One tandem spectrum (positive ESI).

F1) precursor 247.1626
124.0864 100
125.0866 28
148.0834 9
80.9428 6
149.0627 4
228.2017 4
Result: Tentative composition C11H23N2O4+. This scan alone may not settle the call. Confidence 0.75. RT 9.6 min.

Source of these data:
Source: Homo sapiens
Acquired on: maXis impact HD
Method: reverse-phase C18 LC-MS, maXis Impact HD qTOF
Extract: 90% ethanol-water
Material: stool (fecal swab)
Dataset: American Gut Phase 1 - Metabolomics
